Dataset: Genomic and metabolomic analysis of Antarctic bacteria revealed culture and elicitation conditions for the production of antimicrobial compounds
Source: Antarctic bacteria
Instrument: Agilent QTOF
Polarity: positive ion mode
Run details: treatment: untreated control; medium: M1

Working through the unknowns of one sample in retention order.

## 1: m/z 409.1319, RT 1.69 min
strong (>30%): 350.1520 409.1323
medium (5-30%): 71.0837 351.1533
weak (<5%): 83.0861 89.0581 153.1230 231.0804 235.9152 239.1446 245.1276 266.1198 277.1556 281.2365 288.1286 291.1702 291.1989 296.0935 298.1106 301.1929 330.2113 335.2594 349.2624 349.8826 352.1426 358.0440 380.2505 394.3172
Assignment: Fragments with one fitting formula: 83.0861 C6H11+, 71.0837 C5H11+.

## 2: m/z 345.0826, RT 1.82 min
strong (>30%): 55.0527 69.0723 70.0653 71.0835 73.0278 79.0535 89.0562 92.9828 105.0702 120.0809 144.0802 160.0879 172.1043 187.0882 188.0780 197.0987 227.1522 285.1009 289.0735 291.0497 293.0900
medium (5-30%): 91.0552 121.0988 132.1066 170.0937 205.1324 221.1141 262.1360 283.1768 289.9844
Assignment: Neutral losses: 3 H2O to 291.0497. Fragments with one fitting formula: 120.0809 C8H10N+, 105.0702 C8H9+, 73.0278 C3H5O2+, 70.0653 C4H8N+, 55.0527 C4H7+. Possible markers: 120.0809 (phenylalanine immonium), 70.0653 (proline immonium).

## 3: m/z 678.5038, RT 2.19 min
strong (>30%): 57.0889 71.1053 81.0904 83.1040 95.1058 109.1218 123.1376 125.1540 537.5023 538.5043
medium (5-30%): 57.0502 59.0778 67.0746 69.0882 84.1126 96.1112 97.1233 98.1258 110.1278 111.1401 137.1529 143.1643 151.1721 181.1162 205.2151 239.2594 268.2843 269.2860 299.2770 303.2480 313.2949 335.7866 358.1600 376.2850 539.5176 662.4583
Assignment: Composition C36H73NO8P+; not identified further. A better scan would help confirm this. Much of the strong signal is not assigned to this ion.

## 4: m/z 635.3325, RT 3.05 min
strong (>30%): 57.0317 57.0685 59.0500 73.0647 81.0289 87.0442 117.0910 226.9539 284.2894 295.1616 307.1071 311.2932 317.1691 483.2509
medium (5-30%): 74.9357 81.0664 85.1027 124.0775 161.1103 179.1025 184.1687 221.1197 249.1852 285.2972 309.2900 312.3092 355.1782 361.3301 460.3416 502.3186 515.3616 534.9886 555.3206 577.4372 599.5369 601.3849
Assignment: Fragments with one fitting formula: 87.0442 C4H7O2+, 59.0500 C3H7O+, 57.0685 C4H9+, 57.0317 C3H5O+.
